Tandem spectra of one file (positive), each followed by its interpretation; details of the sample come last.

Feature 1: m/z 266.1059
182.049	100	C6H8N5S+ (*Nc1nc(SC)nc2nc[nH]c12)
266.106	73	precursor
134.045	31	C5H4N5+
165.023	8	C6H5N4S+ (*c1nc(SC)nc2nc[nH]c12)
Which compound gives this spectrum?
Likely CSc1nc(NCC=C(C)CO)c2[nH]cnc2n1 (C11H15N5OS, [M+H]+). Eluted at 5.0 min.
Candidates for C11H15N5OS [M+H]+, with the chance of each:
- 0.73 CSc1nc(NCC=C(C)CO)c2[nH]cnc2n1
- 0.27 none of these

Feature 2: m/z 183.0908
183.092	100	precursor
91.054	23	C7H7+
115.054	22	C9H7+
160.052	18
142.041	16
130.064	5	C9H8N+
Which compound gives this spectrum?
[M+H]+ of C12H10N2; best candidate, uncertain: Harman, Cc1nccc2c1[nH]c1ccccc12. Eluted at 4.7 min.
Candidates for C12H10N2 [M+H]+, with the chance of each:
- 0.58 Harman, Cc1nccc2c1[nH]c1ccccc12
- 0.42 none of these

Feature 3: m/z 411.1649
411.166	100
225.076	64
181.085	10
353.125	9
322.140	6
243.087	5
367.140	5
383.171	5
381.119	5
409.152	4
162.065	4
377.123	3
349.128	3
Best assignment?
Ranked ion formulas (unconfirmed): C21H23N4O5+ (100% of fragment height). Eluted at 5.1 min.

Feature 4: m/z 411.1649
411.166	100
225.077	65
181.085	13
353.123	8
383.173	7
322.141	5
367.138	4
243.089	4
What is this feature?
Ranked ion formulas (unconfirmed): C21H23N4O5+ (100% of fragment height). Eluted at 5.1 min.

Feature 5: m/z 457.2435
261.123	100	C14H17N2O3+
197.127	34	C10H17N2O2+
136.075	13	C8H10NO+
70.065	7	C4H8N+
155.080	5	C7H11N2O2+
Annotation?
[M+H]+ of C24H32N4O5; a weak lead is Mabetailiamide, CC(C)C1NC(=O)C2CCCN2C(=O)C(Cc2ccc(O)cc2)NC(=O)C2CCCN2C1=O or something close to it. Likely class: Carboxylic acids and derivatives. Eluted at 1.7 min.
Candidates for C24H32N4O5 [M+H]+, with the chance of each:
- 0.59 Mabetailiamide, CC(C)C1NC(=O)C2CCCN2C(=O)C(Cc2ccc(O)cc2)NC(=O)C2CCCN2C1=O
- 0.41 none of these

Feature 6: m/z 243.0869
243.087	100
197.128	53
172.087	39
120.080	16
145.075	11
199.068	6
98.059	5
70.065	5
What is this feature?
Likely lumichrome, Cc1cc2nc3[nH]c(=O)[nH]c(=O)c3nc2cc1C (C12H10N4O2, [M+H]+). Eluted at 5.1 min.

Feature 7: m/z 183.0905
183.091	100	precursor
115.054	20	C9H7+
142.040	4
160.051	4
Which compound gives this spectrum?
Ion formula probably C12H11N2+. Eluted at 3.9 min.
Candidates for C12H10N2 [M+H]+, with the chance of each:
- 0.36 Harman, Cc1nccc2c1[nH]c1ccccc12
- 0.64 none of these

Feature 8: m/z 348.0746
261.007	100	C10H13O2S3+
199.024	57	C9H11OS2+
211.996	35
227.019	30
245.984	25
348.076	15	precursor
171.029	7	C8H11S2+
88.075	4	C4H10NO+
184.000	4
230.960	3
Which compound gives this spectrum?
Ion formula probably C14H22NO3S3+. Eluted at 5.1 min.

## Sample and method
Species: Burkholderia cenocepacia
Acquired on: impact II
Study design: Three clinical Burkholderia cenocepacia strains were grown in synthetic cystic fibrosis sputum medium (SCFM2) and LB, with or without trimethoprim, and harvested at 24 and 48 h. The study compares secondary metabolite production across medium, antibiotic and strain.
Dose: 30 uM
Strain: C5424
Extract: ethyl acetate liquid-liquid
Time: 48 h
Medium: LB
Project: Burkholderia trimethoprim SCFM2vsLB
